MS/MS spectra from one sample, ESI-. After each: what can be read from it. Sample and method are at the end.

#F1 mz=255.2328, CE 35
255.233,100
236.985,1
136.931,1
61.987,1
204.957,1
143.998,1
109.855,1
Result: Best ion formula, uncertain: C16H31O2-. Elutes at 324 s.

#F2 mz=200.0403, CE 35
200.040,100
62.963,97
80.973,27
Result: Likely inorganic or metal-containing ion. Elutes at 330 s.

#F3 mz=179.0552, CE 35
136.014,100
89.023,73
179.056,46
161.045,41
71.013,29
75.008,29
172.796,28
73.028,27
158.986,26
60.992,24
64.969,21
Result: The ion is C6H11O6-. This scan alone may not settle the call. The spectrum may be mixed. Elutes at 334 s.

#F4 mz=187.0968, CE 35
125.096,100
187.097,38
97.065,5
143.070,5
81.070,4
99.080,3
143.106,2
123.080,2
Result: The ion is C9H15O4-. This scan alone may not settle the call. Elutes at 340 s.

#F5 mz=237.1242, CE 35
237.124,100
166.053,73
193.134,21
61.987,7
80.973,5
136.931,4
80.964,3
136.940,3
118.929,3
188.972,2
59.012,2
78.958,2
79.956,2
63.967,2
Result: Best ion formula, uncertain: C12H17N2O3-. This scan alone may not settle the call. Elutes at 344 s.

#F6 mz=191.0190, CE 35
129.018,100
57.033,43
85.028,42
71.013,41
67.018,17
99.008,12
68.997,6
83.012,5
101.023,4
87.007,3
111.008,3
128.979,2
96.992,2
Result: The ion is C6H7O7-. Elutes at 347 s.

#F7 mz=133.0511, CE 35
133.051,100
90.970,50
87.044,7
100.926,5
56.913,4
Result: Best ion formula, uncertain: C5H9O4-. This scan alone may not settle the call. Elutes at 347 s.

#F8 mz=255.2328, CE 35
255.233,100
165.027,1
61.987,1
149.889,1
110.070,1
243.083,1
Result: Best ion formula, uncertain: C16H31O2-. Elutes at 350 s.

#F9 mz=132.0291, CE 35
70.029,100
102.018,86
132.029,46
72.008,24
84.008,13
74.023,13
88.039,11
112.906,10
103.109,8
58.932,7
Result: Neutral losses: CH2O to 102.018, CO2 to 88.039, C2H4O2 to 72.008. Elutes at 353 s.

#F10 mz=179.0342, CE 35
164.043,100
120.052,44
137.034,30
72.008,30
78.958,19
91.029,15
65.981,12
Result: The ion is C9H7O4-. This scan alone may not settle the call. Some main peaks are unassigned, so the spectrum may be mixed. Elutes at 356 s.

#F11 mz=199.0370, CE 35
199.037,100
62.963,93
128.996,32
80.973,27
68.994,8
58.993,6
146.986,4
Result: Best ion formula, uncertain: C5H12O6P-. Elutes at 359 s.

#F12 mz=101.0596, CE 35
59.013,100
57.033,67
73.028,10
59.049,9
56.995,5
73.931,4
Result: Neutral losses: C3H6 to 59.013. The spectrum may be mixed. Elutes at 362 s.

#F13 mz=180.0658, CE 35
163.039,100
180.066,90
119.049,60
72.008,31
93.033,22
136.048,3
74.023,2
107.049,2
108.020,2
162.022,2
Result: The ion is C9H10NO3-. This scan alone may not settle the call. Elutes at 362 s.

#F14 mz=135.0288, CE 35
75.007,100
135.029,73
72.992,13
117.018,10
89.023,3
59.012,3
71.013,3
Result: Neutral losses: H2O to 117.018, C2H4O2 to 75.007. Elutes at 369 s.

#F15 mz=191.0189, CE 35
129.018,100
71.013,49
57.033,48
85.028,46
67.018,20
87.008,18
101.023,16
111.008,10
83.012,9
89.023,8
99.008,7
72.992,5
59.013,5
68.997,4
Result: The ion is C6H7O7-. Elutes at 372 s.

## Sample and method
Source: Mus musculus
Acquired on: Thermo Q Exactive Orbitrap
Study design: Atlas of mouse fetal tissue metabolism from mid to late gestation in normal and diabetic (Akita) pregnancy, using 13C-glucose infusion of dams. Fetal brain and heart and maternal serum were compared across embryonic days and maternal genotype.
Sample: material: fetal heart; time: embryonic day 10; genotype: Akita diabetic dam; treatment: 13C-glucose infusion of dam for 3 hours; health: diabetic pregnancy (hyperglycemic)
Project: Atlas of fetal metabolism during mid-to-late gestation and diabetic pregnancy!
